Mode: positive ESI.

MsmsSpectrum(title="S1", precursor=412.2327, z="1+", moz=np.array([95.085, 145.101, 159.117, 173.132, 217.158, 219.138, 245.153, 263.164, 313.179, 331.190, 341.174, 359.185, 371.219, 377.195]), i=np.array([29.4, 50.4, 26.3, 36.0, 33.1, 40.4, 49.9, 37.9, 37.8, 33.8, 50.9, 63.7, 100.0, 28.2]), annotation=["C7H11+", "C11H13+", "C12H15+", "C13H17+", "C15H21O+", "C14H19O2+", "C16H21O2+", "C16H23O3+", "C20H25O3+", "C20H27O4+", "C21H25O4+", "C21H27O5+", "", "C21H29O6+"])
Annotation: Likely formula C21H30O7 ([M+NH4]+, ion C21H34NO7+). Estimated probability 0.79. RT = 4.8 min

MsmsSpectrum(title="S2", precursor=403.2093, z="1+", moz=np.array([81.070, 85.028, 120.065, 135.044, 145.101, 157.101, 187.148, 257.190, 325.179, 343.190, 367.188, 385.198, 386.201, 403.208]), i=np.array([1.6, 1.9, 2.4, 1.6, 2.6, 2.6, 1.6, 3.4, 2.0, 1.8, 2.9, 13.3, 2.4, 100.0]), annotation=["C6H9+", "C4H5O2+", "", "C8H7O2+", "C11H13+", "C12H13+", "C14H19+", "C18H25O+", "C21H25O3+", "C21H27O4+", "", "C21H30NaO5+", "", "precursor"])
Annotation: Tentative composition C21H32NaO6+. Estimated probability 0.81. RT = 5.0 min

MsmsSpectrum(title="S3", precursor=426.2487, z="1+", moz=np.array([81.070, 85.065, 95.049, 95.085, 109.101, 113.060, 145.101, 173.132, 219.138, 267.174, 287.162, 313.178, 345.205, 409.273]), i=np.array([42.6, 52.1, 37.4, 34.7, 34.9, 31.2, 40.5, 27.8, 28.8, 43.0, 100.0, 31.1, 28.9, 51.0]), annotation=["C6H9+", "C5H9O+", "C6H7O+", "C7H11+", "C8H13+", "C6H9O2+", "C11H13+", "C13H17+", "C14H19O2+", "C19H23O+", "", "", "C21H29O4+", ""])
Annotation: Tentative composition C22H36NO7+. Another ion of the same compound would help confirm this. Estimated probability 0.88. RT = 5.1 min

MsmsSpectrum(title="S4", precursor=323.1968, z="1+", moz=np.array([138.091, 150.091, 156.102, 157.105, 168.102, 287.175, 288.179, 305.186, 323.196]), i=np.array([14.1, 7.4, 75.5, 3.4, 9.7, 36.6, 3.5, 26.0, 100.0]), annotation=["C8H12NO+", "C9H12NO+", "C8H14NO2+", "", "C9H14NO2+", "C17H23N2O2+", "", "C17H25N2O3+", "precursor"])
Annotation: Tentative composition C17H27N2O4+. Estimated probability 0.82. RT = 5.0 min

MsmsSpectrum(title="S5", precursor=416.2424, z="1+", moz=np.array([84.044, 102.055, 152.034, 159.117, 173.132, 188.055, 210.112, 227.179, 229.195, 370.237, 380.221, 398.232, 399.178, 416.246]), i=np.array([36.4, 28.7, 76.8, 26.0, 45.4, 99.5, 45.5, 23.8, 68.2, 40.5, 35.0, 66.9, 100.0, 29.3]), annotation=["C4H6NO+", "C4H8NO2+", "C7H6NO3+", "C12H15+", "C13H17+", "C7H10NO5+", "C11H16NO3+", "C17H23+", "C17H25+", "C23H32NO3+", "C24H30NO3+", "C24H32NO4+", "", "precursor"])
Annotation: Likely formula C24H33NO5 ([M+H]+, ion C24H34NO5+). Estimated probability 0.78. RT = 4.9 min

MsmsSpectrum(title="S6", precursor=311.2211, z="1+", moz=np.array([67.054, 71.086, 81.070, 93.070, 95.085, 99.080, 107.086, 109.101, 133.101, 139.112, 159.117, 177.127, 275.200, 293.213]), i=np.array([28.9, 42.1, 34.5, 30.1, 33.3, 44.7, 24.6, 27.5, 27.4, 26.5, 29.4, 25.5, 44.8, 100.0]), annotation=["C5H7+", "C5H11+", "C6H9+", "C7H9+", "C7H11+", "C6H11O+", "C8H11+", "C8H13+", "C10H13+", "C9H15O+", "C12H15+", "C12H17O+", "C18H27O2+", ""])
Annotation: Composition C18H31O4+; not identified further. Estimated probability 1.00. RT = 4.9 min

MsmsSpectrum(title="S7", precursor=547.3268, z="1+", moz=np.array([81.070, 85.065, 95.085, 107.085, 109.101, 121.101, 123.080, 135.117, 147.117, 349.252, 367.263, 385.273, 407.258, 425.268]), i=np.array([21.4, 17.3, 25.4, 23.5, 19.4, 20.9, 16.5, 22.8, 18.9, 16.1, 39.9, 100.0, 20.9, 27.3]), annotation=["C6H9+", "C5H9O+", "C7H11+", "C8H11+", "C8H13+", "", "C8H11O+", "C10H15+", "C11H15+", "C25H33O+", "C25H35O2+", "C25H37O3+", "", "C27H37O4+"])
Annotation: Likely formula C31H46O8 ([M+H]+, ion C31H47O8+). A better scan would help confirm this. Estimated probability 0.79. RT = 4.9 min

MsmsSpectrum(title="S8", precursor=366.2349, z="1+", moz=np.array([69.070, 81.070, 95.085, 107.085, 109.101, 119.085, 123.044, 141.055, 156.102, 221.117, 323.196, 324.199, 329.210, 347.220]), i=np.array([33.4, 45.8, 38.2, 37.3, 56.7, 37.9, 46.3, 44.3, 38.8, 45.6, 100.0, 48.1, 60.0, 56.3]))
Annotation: Likely formula C21H32O5 ([M+H]+, ion C21H33O5+). What was isolated is the M+1 isotope of that ion. Estimated probability 0.80. RT = 4.8 min

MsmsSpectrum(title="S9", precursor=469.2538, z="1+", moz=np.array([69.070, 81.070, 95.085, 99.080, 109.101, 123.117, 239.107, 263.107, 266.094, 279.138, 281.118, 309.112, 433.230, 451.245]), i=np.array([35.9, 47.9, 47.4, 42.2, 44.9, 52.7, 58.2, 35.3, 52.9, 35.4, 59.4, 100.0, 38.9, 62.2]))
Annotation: Low-mass fragments fit 123.117 C9H15+, 109.101 C8H13+, 99.080 C6H11O+, 95.085 C7H11+, 81.070 C6H9+, 69.070 C5H9+. RT = 5.0 min

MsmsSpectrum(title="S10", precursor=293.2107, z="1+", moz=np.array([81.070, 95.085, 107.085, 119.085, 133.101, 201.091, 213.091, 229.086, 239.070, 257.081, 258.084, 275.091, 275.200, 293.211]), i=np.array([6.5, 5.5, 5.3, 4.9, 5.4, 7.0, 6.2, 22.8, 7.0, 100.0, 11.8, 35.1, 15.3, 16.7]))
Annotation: Composition C18H29O3+; not identified further. Much of the strong signal is not assigned to this ion. RT = 5.1 min

MsmsSpectrum(title="S11", precursor=422.2172, z="1+", moz=np.array([56.050, 74.060, 81.070, 102.055, 107.085, 120.065, 145.101, 243.138, 261.148, 368.186, 386.196, 403.202, 404.207, 422.215]), i=np.array([6.6, 29.3, 6.4, 20.5, 6.6, 100.0, 6.7, 18.1, 23.2, 7.2, 13.7, 32.3, 21.5, 15.5]), annotation=["C3H6N+", "C3H8NO+", "C6H9+", "C4H8NO2+", "C8H11+", "C4H10NO3+", "C11H13+", "C16H19O2+", "C16H21O3+", "C22H26NO4+", "C22H28NO5+", "", "C22H30NO6+", "precursor"])
Annotation: Likely formula C22H31NO7 ([M+H]+, ion C22H32NO7+). Class: Carboxylic acids and derivatives. Estimated probability 0.85. RT = 5.0 min

MsmsSpectrum(title="S12", precursor=409.2219, z="1+", moz=np.array([81.070, 85.028, 95.085, 107.085, 109.101, 119.085, 133.101, 145.101, 159.117, 184.097, 221.153, 229.158, 367.188, 391.255]), i=np.array([50.6, 100.0, 57.6, 50.2, 66.0, 65.2, 57.5, 54.4, 43.6, 48.0, 48.7, 53.3, 89.6, 58.6]), annotation=["C6H9+", "C4H5O2+", "C7H11+", "C8H11+", "C8H13+", "C9H11+", "C10H13+", "C11H13+", "C12H15+", "", "C14H21O2+", "C16H21O+", "", ""])
Annotation: Likely formula C22H32O7 ([M+H]+, ion C22H33O7+). Estimated probability 0.82. RT = 4.9 min

MsmsSpectrum(title="S13", precursor=341.1740, z="1+", moz=np.array([81.070, 87.044, 95.085, 107.085, 109.101, 145.101, 157.101, 185.132, 187.148, 199.148, 279.174, 297.185, 307.166, 325.180]), i=np.array([54.2, 41.6, 36.6, 26.8, 49.6, 44.4, 43.0, 53.2, 38.1, 36.7, 33.3, 60.2, 27.0, 100.0]), annotation=["C6H9+", "C4H7O2+", "C7H11+", "C8H11+", "C8H13+", "C11H13+", "C12H13+", "C14H17+", "C14H19+", "C15H19+", "C20H23O+", "C20H25O2+", "", ""])
Annotation: Composition C21H25O4+; not identified further. Another ion of the same compound would help confirm this. Estimated probability 0.95. RT = 5.0 min

MsmsSpectrum(title="S14", precursor=385.1984, z="1+", moz=np.array([62.060, 81.070, 85.028, 95.086, 133.101, 161.096, 163.036, 168.102, 245.151, 246.155, 269.117, 317.138, 325.180, 385.199]), i=np.array([2.3, 2.6, 4.0, 2.6, 2.3, 2.8, 4.9, 3.1, 38.4, 3.8, 2.4, 5.9, 3.2, 100.0]), annotation=["", "C6H9+", "C4H5O2+", "C7H11+", "C10H13+", "C11H13O+", "C7H8NaO3+", "", "C14H22NaO2+", "", "", "", "C21H25O3+", "precursor"])
Annotation: Likely formula C21H30O5 ([M+Na]+, ion C21H30NaO5+). Estimated probability 0.83. RT = 4.8 min

MsmsSpectrum(title="S15", precursor=382.2221, z="1+", moz=np.array([81.070, 95.085, 99.080, 107.085, 109.101, 119.086, 121.101, 198.113, 221.153, 243.136, 327.195, 345.204, 363.214, 382.222]), i=np.array([14.6, 17.7, 14.3, 11.7, 13.9, 18.1, 12.0, 41.1, 14.6, 11.9, 12.5, 17.5, 11.9, 100.0]), annotation=["C6H9+", "C7H11+", "C6H11O+", "C8H11+", "C8H13+", "C9H11+", "", "C10H16NO3+", "C14H21O2+", "", "", "", "", "precursor"])
Annotation: Tentative composition C20H32NO6+. A better scan would help confirm this. Estimated probability 0.71. RT = 4.9 min

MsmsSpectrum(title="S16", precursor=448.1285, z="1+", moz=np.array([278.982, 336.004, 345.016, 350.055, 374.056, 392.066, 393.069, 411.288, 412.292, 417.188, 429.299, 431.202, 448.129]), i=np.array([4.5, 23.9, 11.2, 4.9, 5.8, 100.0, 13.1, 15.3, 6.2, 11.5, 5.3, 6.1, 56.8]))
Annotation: Reads as metal adduct ion. Estimated probability 0.50. RT = 4.8 min

MsmsSpectrum(title="S17", precursor=536.2312, z="1+", moz=np.array([161.132, 164.070, 178.032, 184.073, 190.086, 222.058, 268.064, 308.201, 310.074, 350.211, 378.206, 472.214, 490.225, 536.227]), i=np.array([45.7, 26.4, 37.4, 23.3, 100.0, 29.2, 44.7, 52.4, 35.6, 24.5, 21.8, 32.7, 19.7, 29.0]), annotation=["C12H17+", "C9H10NO2+", "C9H8NOS+", "C9H12O4+•", "C11H12NO2+", "C11H12NO2S+", "C12H14NO4S+", "C21H26NO+", "C14H16NO5S+", "C23H28NO2+", "C24H28NO3+", "C26H34NO5S+", "C26H36NO6S+", "precursor"])
Annotation: Tentative composition C27H38NO8S+. Estimated probability 0.77. RT = 5.0 min

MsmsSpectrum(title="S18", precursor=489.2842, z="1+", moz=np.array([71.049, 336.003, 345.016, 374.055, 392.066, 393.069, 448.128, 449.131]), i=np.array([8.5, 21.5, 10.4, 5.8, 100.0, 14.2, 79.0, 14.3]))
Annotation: Composition C28H41O7+; not identified further. A better scan would help confirm this. Much of the strong signal is not assigned to this ion. RT = 4.9 min

MsmsSpectrum(title="S19", precursor=853.4588, z="1+", moz=np.array([394.198, 438.224, 439.227]), i=np.array([13.9, 100.0, 13.4]), annotation=["C22H29NNaO4+", "C24H33NNaO5+", ""])
Annotation: Tentative composition C48H66N2NaO10+. Another ion of the same compound would help confirm this. Estimated probability 0.81. RT = 5.0 min

MsmsSpectrum(title="S20", precursor=457.2941, z="1+", moz=np.array([71.049, 81.070, 95.085, 99.044, 107.085, 111.080, 145.101, 173.096, 283.169, 411.252, 421.227, 439.246, 439.289, 457.295]), i=np.array([50.9, 35.0, 28.5, 70.6, 31.3, 28.5, 27.9, 31.9, 100.0, 45.5, 28.6, 55.5, 34.4, 70.7]), annotation=["C4H7O+", "C6H9+", "C7H11+", "C5H7O2+", "C8H11+", "C7H11O+", "C11H13+", "C12H13O+", "C19H23O2+", "C26H35O4+", "", "", "", "precursor"])
Annotation: Tentative composition C28H41O5+. Estimated probability 0.79. RT = 5.0 min

MsmsSpectrum(title="S21", precursor=210.1122, z="1+", moz=np.array([112.039, 150.055, 154.050, 155.053, 168.065, 210.113]), i=np.array([18.8, 4.6, 100.0, 4.5, 12.7, 6.9]), annotation=["C5H6NO2+", "C8H8NO2+", "C7H8NO3+", "", "C8H10NO3+", "precursor"])
Annotation: Likely formula C11H15NO3 ([M+H]+, ion C11H16NO3+). Estimated probability 0.86. RT = 5.0 min

MsmsSpectrum(title="S22", precursor=503.2637, z="1+", moz=np.array([71.086, 81.070, 95.085, 107.085, 121.101, 123.117, 133.101, 145.101, 147.117, 163.112, 215.179, 233.190, 467.240, 485.247]), i=np.array([100.0, 57.5, 90.9, 70.3, 61.1, 68.6, 55.3, 60.0, 40.5, 40.0, 41.2, 40.4, 53.7, 49.4]), annotation=["C5H11+", "C6H9+", "C7H11+", "C8H11+", "", "C9H15+", "C10H13+", "C11H13+", "C11H15+", "C11H15O+", "C16H23+", "C16H25O+", "", ""])
Annotation: Tentative composition C28H39O8+. Estimated probability 0.81. RT = 5.1 min

MsmsSpectrum(title="S23", precursor=735.4068, z="1+", moz=np.array([177.052, 247.167, 357.167, 401.229, 402.233]), i=np.array([4.2, 34.4, 8.3, 100.0, 14.3]), annotation=["C8H10NaO3+", "C14H24NaO2+", "C19H26NaO5+", "C22H34NaO5+", ""])
Annotation: Likely formula C41H60O10 ([M+Na]+, ion C41H60NaO10+). Another ion of the same compound would help confirm this. Estimated probability 0.71. RT = 4.8 min

MsmsSpectrum(title="S24", precursor=739.4252, z="1+", moz=np.array([71.049, 85.028, 85.065, 109.101, 121.101, 127.039, 129.055, 147.065, 147.117, 157.101, 253.195, 271.206, 579.315, 721.415]), i=np.array([39.3, 100.0, 9.5, 8.9, 7.4, 8.1, 44.4, 16.6, 10.4, 19.5, 61.2, 21.4, 8.2, 15.0]), annotation=["C4H7O+", "C4H5O2+", "C5H9O+", "C8H13+", "", "C6H7O3+", "C6H9O3+", "C6H11O4+", "C11H15+", "C12H13+", "C19H25+", "C19H27O+", "C31H47O10+", "C39H61O12+"])
Annotation: [M+H]+ of C39H62O13; a weak lead is CC1OC(OC2C(OC3CCC4(C)C(=CCC5C4CCC4(C)C5CC5OC6(CCC(CO)CO6)C(C)C54)C3)OC(CO)C(O)C2O)C(O)C(O)C1O or something close to it. Estimated probability 0.52. RT = 5.1 min

MsmsSpectrum(title="S25", precursor=695.3836, z="1+", moz=np.array([67.054, 81.070, 95.085, 109.101, 121.101, 123.117, 135.117, 149.132, 163.148, 243.211, 261.221, 335.257, 353.268, 354.272]), i=np.array([16.6, 30.3, 27.6, 19.5, 15.0, 14.3, 15.4, 12.4, 11.4, 21.5, 62.7, 19.3, 100.0, 13.7]), annotation=["C5H7+", "C6H9+", "C7H11+", "C8H13+", "", "C9H15+", "C10H15+", "C11H17+", "C12H19+", "C18H27+", "C18H29O+", "C21H35O3+", "C21H37O4+", ""])
Annotation: Tentative composition C33H59O15+. Estimated probability 0.55. RT = 4.9 min

MsmsSpectrum(title="S26", precursor=457.2583, z="1+", moz=np.array([71.049, 81.070, 99.044, 127.039, 145.101, 173.096, 245.153, 265.160, 283.169, 313.216, 393.241, 411.252, 439.240, 457.257]), i=np.array([19.2, 16.6, 75.6, 25.1, 16.0, 17.7, 21.3, 18.3, 100.0, 16.1, 17.0, 51.0, 55.2, 49.8]), annotation=["C4H7O+", "C6H9+", "C5H7O2+", "C6H7O3+", "C11H13+", "C12H13O+", "C16H21O2+", "", "C19H23O2+", "C21H29O2+", "C26H33O3+", "C26H35O4+", "", "precursor"])
Annotation: Tentative composition C27H37O6+. Another ion of the same compound would help confirm this. Estimated probability 0.66. RT = 4.9 min

MsmsSpectrum(title="S27", precursor=445.2943, z="1+", moz=np.array([85.063, 113.058, 267.174, 285.185, 313.215, 385.198, 390.071, 391.262, 404.204, 409.273, 410.276, 427.059, 427.284, 445.294]), i=np.array([19.8, 19.3, 30.7, 20.6, 20.5, 31.8, 25.4, 19.7, 46.5, 100.0, 17.1, 33.1, 68.2, 66.6]), annotation=["", "", "C19H23O+", "C19H25O2+", "C21H29O2+", "", "", "C27H35O2+", "", "C27H37O3+", "", "", "C27H39O4+", "precursor"])
Annotation: Likely formula C27H40O5 ([M+H]+, ion C27H41O5+). Estimated probability 0.83. RT = 4.9 min

MsmsSpectrum(title="S28", precursor=301.1410, z="1+", moz=np.array([81.070, 109.101, 145.101, 157.101, 159.116, 173.096, 213.127, 257.151, 261.076, 273.075, 283.058, 283.167, 283.203, 301.141]), i=np.array([3.8, 4.7, 6.6, 4.1, 4.0, 3.8, 3.9, 4.2, 9.8, 9.0, 4.1, 4.7, 4.1, 100.0]), annotation=["C6H9+", "C8H13+", "C11H13+", "C12H13+", "C12H15+", "C12H13O+", "C15H17O+", "C15H22NaO2+", "", "", "", "", "", "precursor"])
Annotation: Likely formula C16H22O4 ([M+Na]+, ion C16H22NaO4+). Another ion of the same compound would help confirm this. Estimated probability 0.90. RT = 5.0 min

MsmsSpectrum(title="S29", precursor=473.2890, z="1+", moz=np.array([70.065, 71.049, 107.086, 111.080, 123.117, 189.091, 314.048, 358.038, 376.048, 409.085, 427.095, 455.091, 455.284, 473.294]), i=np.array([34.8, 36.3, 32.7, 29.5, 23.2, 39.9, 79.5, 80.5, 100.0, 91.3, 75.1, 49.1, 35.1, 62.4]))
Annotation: Low-mass fragments fit 123.117 C9H15+, 111.080 C7H11O+, 107.086 C8H11+, 71.049 C4H7O+, 70.065 C4H8N+. RT = 4.8 min

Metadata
Organism or sample type: Alternaria
Instrument: Q Exactive
Sample metadata: method: C18 reverse phase, positive ESI, Q Exactive; material: fungal culture extract; time: 3 weeks; extract: ethyl acetate
Data set: Chemical and Genetic Fungal Diversity
Accession: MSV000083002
